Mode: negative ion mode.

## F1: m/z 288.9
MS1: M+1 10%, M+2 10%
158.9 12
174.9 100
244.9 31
Likely inorganic or metal-containing ion. Estimated probability 0.65. Elutes at 592 s. CE 35.

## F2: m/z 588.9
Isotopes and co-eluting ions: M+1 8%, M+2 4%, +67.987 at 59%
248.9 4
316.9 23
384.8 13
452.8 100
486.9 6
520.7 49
Likely inorganic or metal-containing ion. Estimated probability 0.65. Elutes at 625 s. CE 35.

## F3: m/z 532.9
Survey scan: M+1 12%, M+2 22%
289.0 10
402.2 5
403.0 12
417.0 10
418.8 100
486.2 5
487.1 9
Likely inorganic or metal-containing ion. A better scan would help confirm this. Estimated probability 0.78. Elutes at 581 s. CE 35.

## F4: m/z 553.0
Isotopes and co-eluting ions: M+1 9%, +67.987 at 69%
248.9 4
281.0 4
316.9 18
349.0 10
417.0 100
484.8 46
Likely inorganic or metal-containing ion. Estimated probability 0.65. Elutes at 621 s. CE 35.

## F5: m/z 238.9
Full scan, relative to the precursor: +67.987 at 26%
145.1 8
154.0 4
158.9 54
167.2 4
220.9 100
Likely inorganic or metal-containing ion. Estimated probability 0.65. Elutes at 620 s. CE 35.

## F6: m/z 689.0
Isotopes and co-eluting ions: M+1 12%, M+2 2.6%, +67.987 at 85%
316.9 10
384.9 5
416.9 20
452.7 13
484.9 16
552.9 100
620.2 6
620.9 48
Likely inorganic or metal-containing ion. Estimated probability 0.65. Elutes at 625 s. CE 35.

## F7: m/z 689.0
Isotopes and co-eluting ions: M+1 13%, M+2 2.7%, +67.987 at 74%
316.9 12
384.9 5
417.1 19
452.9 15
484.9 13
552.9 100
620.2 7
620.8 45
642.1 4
Likely inorganic or metal-containing ion. Estimated probability 0.65. Elutes at 624 s. CE 35.

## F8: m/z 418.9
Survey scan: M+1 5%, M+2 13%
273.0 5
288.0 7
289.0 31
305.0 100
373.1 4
Likely inorganic or metal-containing ion. A better scan would help confirm this. Estimated probability 0.78. Elutes at 596 s. CE 35.

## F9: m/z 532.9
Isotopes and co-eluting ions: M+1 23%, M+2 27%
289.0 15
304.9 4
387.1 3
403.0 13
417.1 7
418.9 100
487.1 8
Likely inorganic or metal-containing ion. A better scan would help confirm this. Estimated probability 0.78. Elutes at 578 s. CE 35.

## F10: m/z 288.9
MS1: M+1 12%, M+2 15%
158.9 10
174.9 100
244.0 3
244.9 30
Likely inorganic or metal-containing ion. Estimated probability 0.65. Elutes at 589 s. CE 35.

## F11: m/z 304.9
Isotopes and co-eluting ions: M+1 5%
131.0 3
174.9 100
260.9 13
Likely inorganic or metal-containing ion. Estimated probability 0.65. Elutes at 575 s. CE 35.

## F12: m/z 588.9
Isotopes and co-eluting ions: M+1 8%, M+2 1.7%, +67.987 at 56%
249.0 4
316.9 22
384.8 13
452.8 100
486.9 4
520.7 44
Likely inorganic or metal-containing ion. Estimated probability 0.65. Elutes at 627 s. CE 35.

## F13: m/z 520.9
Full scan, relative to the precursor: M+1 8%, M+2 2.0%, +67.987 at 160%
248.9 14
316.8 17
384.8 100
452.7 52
Likely inorganic or metal-containing ion. Estimated probability 0.65. Elutes at 628 s. CE 35.

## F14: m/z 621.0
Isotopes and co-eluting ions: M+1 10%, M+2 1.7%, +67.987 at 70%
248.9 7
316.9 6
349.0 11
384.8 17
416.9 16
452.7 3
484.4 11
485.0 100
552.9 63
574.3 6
Likely inorganic or metal-containing ion. Estimated probability 0.65. Elutes at 622 s. CE 35.

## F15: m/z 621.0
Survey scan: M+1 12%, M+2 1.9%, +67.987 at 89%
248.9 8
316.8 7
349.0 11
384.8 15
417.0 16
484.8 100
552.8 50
Likely inorganic or metal-containing ion. Estimated probability 0.65. Elutes at 625 s. CE 35.

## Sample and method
Listed for the study as a whole: food metagenome, blank sample
Mass spectrometer: LTQ-FT (Thermo Fisher Scientific)
Sample metadata: food: Cheeses (processed); organism: food metagenome
Project: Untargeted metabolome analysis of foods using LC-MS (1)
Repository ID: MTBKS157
